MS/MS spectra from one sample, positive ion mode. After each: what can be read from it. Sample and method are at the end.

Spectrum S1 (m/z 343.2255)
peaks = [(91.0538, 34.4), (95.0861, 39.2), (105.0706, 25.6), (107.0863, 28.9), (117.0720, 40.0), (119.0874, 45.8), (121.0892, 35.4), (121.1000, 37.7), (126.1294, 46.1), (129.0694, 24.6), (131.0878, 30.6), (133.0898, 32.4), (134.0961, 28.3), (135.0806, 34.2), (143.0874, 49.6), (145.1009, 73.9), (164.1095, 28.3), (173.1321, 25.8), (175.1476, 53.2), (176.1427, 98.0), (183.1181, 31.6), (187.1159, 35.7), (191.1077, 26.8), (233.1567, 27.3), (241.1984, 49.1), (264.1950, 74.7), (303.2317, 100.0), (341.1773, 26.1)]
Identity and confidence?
Ion formula probably C20H32NaO3+. Some main peaks are unassigned, so the spectrum may be mixed. Retention time: 7.3 min.

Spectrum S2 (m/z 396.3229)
peaks = [(90.0558, 8.7, "C3H8NO2+"), (109.1008, 7.2, "C8H13+"), (121.0999, 5.0), (132.0771, 100.0, "C4H10N3O2+"), (133.0790, 7.6), (341.1810, 29.6), (342.1868, 13.0), (343.2014, 4.9), (359.1866, 14.3), (360.1984, 5.0), (361.2099, 9.7), (396.3197, 12.5, "C22H42N3O3+ (precursor)")]
Which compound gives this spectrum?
Ion formula probably C22H42N3O3+. Retention time: 7.4 min.

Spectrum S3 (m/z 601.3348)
peaks = [(71.0864, 1.4), (81.0707, 1.3), (85.1008, 1.3), (95.0867, 2.7), (98.9826, 3.3), (109.1024, 2.1), (111.1161, 1.4), (155.0105, 11.5, "C3H8O5P+"), (163.0598, 1.4), (173.0201, 3.6), (261.0383, 4.2, "C6H14O9P+"), (267.2651, 2.2), (317.0630, 1.5), (335.0732, 3.4), (341.3064, 100.0, "C21H41O3+"), (342.3096, 24.6), (343.3094, 3.6), (421.2687, 1.5), (429.3187, 1.6), (485.2057, 3.5), (486.1941, 1.1), (495.1319, 1.5)]
What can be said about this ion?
Probably LPI 18:0, C27H53O12P, as [M+H]+. A better scan would help confirm this. Retention time: 7.5 min.

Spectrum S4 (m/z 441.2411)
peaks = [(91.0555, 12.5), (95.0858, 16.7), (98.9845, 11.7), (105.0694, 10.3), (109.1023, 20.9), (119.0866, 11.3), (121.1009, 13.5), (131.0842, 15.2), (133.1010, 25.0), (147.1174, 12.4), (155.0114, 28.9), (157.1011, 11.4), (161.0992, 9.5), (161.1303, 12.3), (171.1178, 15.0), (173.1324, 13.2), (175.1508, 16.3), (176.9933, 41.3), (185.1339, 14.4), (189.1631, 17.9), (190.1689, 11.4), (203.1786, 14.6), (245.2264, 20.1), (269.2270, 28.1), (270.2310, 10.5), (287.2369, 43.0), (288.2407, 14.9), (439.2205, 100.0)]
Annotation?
By mass alone: 173.1324 C13H17+, 171.1178 C13H15+, 157.1011 C12H13+, 147.1174 C11H15+, 95.0858 C7H11+. Retention time: 7.5 min.

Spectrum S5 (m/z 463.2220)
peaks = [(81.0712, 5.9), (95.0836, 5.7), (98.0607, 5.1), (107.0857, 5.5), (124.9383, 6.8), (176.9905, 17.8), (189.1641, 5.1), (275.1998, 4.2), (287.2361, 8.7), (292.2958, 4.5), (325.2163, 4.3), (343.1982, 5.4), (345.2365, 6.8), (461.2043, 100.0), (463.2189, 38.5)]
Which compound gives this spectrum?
By mass alone: 107.0857 C8H11+, 98.0607 C5H8NO+. Retention time: 7.5 min.

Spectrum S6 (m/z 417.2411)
peaks = [(67.0549, 3.2), (81.0704, 14.9, "C6H9+"), (93.0706, 4.1, "C7H9+"), (95.0860, 22.5, "C7H11+"), (97.0633, 3.0), (98.9844, 37.4, "H4O4P+"), (105.0705, 3.8), (107.0862, 7.7, "C8H11+"), (109.1010, 13.6, "C8H13+"), (119.0865, 5.8, "C9H11+"), (121.1002, 4.5), (123.1187, 11.6), (133.1009, 10.3, "C10H13+"), (135.1166, 5.9, "C10H15+"), (137.1327, 9.4, "C10H17+"), (147.1182, 11.8, "C11H15+"), (149.1321, 6.7, "C11H17+"), (151.1483, 3.2), (155.0109, 100.0, "C3H8O5P+"), (156.0152, 4.1), (161.1330, 9.3, "C12H17+"), (163.1493, 7.6, "C12H19+"), (173.0189, 3.4), (175.1490, 3.2), (245.2258, 14.1), (246.2297, 4.0), (263.2369, 33.9, "C18H31O+ (C3H7O5P lost)"), (264.2414, 6.7)]
Best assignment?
Ion formula probably C21H38O6P+. Retention time: 7.6 min.
Possible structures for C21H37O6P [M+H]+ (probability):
  43% CPA(18:2(9Z,12Z)/0:0), CCCCCC=CCC=CCCCCCCCC(=O)OCC1COP(=O)(O)O1
  57% something else

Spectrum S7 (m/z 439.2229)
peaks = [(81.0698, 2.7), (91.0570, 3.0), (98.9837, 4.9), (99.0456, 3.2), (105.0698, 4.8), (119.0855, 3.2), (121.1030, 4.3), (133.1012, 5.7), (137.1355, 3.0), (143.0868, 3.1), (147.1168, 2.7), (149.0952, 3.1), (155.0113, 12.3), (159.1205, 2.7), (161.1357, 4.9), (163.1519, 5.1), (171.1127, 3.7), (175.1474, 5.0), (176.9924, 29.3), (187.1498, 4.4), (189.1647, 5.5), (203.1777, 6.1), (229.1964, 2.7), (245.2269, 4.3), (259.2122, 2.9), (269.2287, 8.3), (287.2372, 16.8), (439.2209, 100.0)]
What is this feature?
By mass alone: 147.1168 C11H15+, 133.1012 C10H13+, 119.0855 C9H11+, 105.0698 C8H9+, 81.0698 C6H9+. Retention time: 7.6 min.

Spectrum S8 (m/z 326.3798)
peaks = [(83.0881, 3.2), (109.1010, 3.1), (163.1523, 4.2), (186.2215, 25.0, "C12H28N+ (C10H20 lost)"), (187.2247, 3.9), (326.3790, 100.0, "C22H48N+ (precursor)")]
Identity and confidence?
Tentatively Didecyl-dimethylammonium, CCCCCCCCCC[N+](C)(C)CCCCCCCCCC or a related isomer (C22H48N, [M]+). Retention time: 7.8 min.
Possible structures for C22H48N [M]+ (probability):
  65% Didecyl-dimethylammonium, CCCCCCCCCC[N+](C)(C)CCCCCCCCCC
  35% something else

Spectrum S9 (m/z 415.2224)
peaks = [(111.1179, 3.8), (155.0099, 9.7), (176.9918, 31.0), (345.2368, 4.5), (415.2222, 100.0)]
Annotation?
Composition C19H37NaO6P+; not identified further. A better scan would help confirm this. Retention time: 7.9 min.

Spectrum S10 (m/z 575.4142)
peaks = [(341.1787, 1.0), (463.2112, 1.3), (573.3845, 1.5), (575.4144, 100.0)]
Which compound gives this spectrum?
Composition C29H60NaO9+; not identified further. This ion alone may not settle the call. Retention time: 8.1 min.

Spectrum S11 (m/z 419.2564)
peaks = [(67.0555, 2.6), (69.0710, 2.8), (81.0705, 6.2, "C6H9+"), (83.0858, 3.8), (89.0604, 2.8), (95.0857, 11.0, "C7H11+"), (96.0911, 2.8), (97.0654, 3.5), (97.1014, 6.9, "C7H13+"), (98.9842, 33.6, "H4O4P+"), (107.0817, 2.8), (109.1012, 7.8, "C8H13+"), (111.0798, 3.2), (121.1005, 12.8), (122.1023, 2.7), (123.1138, 2.4), (125.1334, 1.9), (135.1173, 10.6, "C10H15+"), (139.1139, 2.1), (149.1334, 7.9, "C11H17+"), (155.0114, 100.0, "C3H8O5P+"), (156.0129, 6.1), (163.1492, 1.8), (179.1830, 2.7), (247.2435, 3.5), (265.2532, 10.3, "C18H33O+ (C3H7O5P lost)"), (337.2075, 2.1), (385.2243, 2.3)]
Best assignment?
Tentatively CPA(18:1(9Z)/0:0), CCCCCCCCC=CCCCCCCCC(=O)OCC1COP(=O)(O)O1 or a related isomer (C21H39O6P, [M+H]+). Class: Glycerophospholipids. Retention time: 8.1 min.

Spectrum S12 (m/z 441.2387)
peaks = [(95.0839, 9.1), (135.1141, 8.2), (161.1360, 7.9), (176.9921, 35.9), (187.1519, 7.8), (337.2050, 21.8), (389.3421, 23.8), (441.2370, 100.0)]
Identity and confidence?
Ion formula probably C21H39NaO6P+. A better scan would help confirm this. Retention time: 8.2 min.

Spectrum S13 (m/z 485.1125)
peaks = [(81.0710, 5.5, "C6H9+"), (225.0543, 7.7), (245.2294, 12.2), (485.1130, 100.0, "C23H21F3N2NaO3S+ (precursor)")]
What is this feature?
Composition C23H21F3N2NaO3S+; not identified further. This ion alone may not settle the call. Retention time: 8.2 min.

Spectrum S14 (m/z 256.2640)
peaks = [(88.0758, 8.9, "C4H10NO+ (C12H24 lost)"), (102.0919, 15.3, "C5H12NO+ (C11H22 lost)"), (116.1098, 3.7), (256.2644, 100.0, "C16H34NO+ (precursor)")]
What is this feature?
Tentatively Palmitamide, CCCCCCCCCCCCCCCC(N)=O or a related isomer (C16H33NO, [M+H]+). Retention time: 8.3 min.
Possible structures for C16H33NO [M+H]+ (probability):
  69% Palmitamide, CCCCCCCCCCCCCCCC(N)=O
  31% something else

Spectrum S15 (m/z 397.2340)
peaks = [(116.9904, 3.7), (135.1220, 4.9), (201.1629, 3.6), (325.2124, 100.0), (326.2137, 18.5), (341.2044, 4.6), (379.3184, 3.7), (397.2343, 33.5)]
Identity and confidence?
Tentative formulas, best first: C20H33N2O6+ (score 0.11, explains 41%). Retention time: 8.8 min.

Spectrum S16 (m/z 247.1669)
peaks = [(124.0870, 100.0, "C6H10N3+ (C6H9N3 lost)"), (125.0905, 14.4), (134.9778, 5.4), (148.0874, 19.9, "C8H10N3+ (C4H9N3 lost)"), (149.0893, 6.1), (165.1146, 14.1, "C8H13N4+ (C4H6N2 lost)"), (221.1513, 6.9, "C10H17N6+ (C2H2 lost)")]
Identity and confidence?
Ion formula probably C12H19N6+. Retention time: 8.8 min.

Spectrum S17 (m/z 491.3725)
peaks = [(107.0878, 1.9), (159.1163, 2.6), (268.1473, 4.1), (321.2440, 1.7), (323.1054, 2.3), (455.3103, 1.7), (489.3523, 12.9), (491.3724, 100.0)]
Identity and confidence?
Ion formula probably C30H51O5+. A better scan would help confirm this. Retention time: 8.9 min.

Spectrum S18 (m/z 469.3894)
peaks = [(81.0717, 24.1), (83.0882, 14.3), (85.0292, 28.7, "C4H5O2+"), (91.0554, 16.9, "C7H7+"), (95.0858, 17.3, "C7H11+"), (107.0858, 14.4, "C8H11+"), (109.1013, 25.2, "C8H13+"), (119.0863, 20.8, "C9H11+"), (121.1020, 19.5, "C9H13+"), (125.0943, 18.8), (133.1009, 18.9, "C10H13+"), (135.1170, 23.6, "C10H15+"), (137.0971, 19.3, "C9H13O+"), (147.1182, 19.1, "C11H15+"), (149.1318, 18.0), (153.1280, 18.4, "C10H17O+"), (161.1333, 32.1, "C12H17+"), (163.1492, 21.2, "C12H19+"), (165.1272, 14.9, "C11H17O+"), (173.1351, 14.5), (175.1476, 18.6), (189.1617, 22.1), (205.1961, 14.8, "C15H25+"), (291.2339, 55.0), (397.3482, 22.4, "C28H45O+ (H8O4 lost)"), (415.3581, 100.0, "C28H47O2+ (3 H2O lost)"), (416.3604, 40.9), (433.3680, 40.1, "C28H49O3+ (2 H2O lost)")]
Best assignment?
Ion formula probably C28H53O5+. Retention time: 8.9 min.

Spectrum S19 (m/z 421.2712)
peaks = [(81.0702, 5.0, "C6H9+"), (95.0883, 8.1), (97.1012, 7.8, "C7H13+"), (98.9848, 44.1, "H4O4P+"), (123.1139, 4.7), (135.1189, 5.7), (155.0103, 100.0, "C3H8O5P+"), (156.0171, 5.2), (178.9822, 5.4), (184.8895, 6.1), (277.1456, 5.0), (351.2297, 11.2, "C17H36O5P+ (C4H6O lost)")]
What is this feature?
Likely formula C21H41O6P ([M+H]+, ion C21H42O6P+). Retention time: 9.0 min.

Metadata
Organism or sample type: Homo sapiens
MS platform: maXis
Material: blood plasma
Clinical group: depression
Method: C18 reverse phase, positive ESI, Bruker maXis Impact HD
Extract: ethanol-water (9:1)
Title: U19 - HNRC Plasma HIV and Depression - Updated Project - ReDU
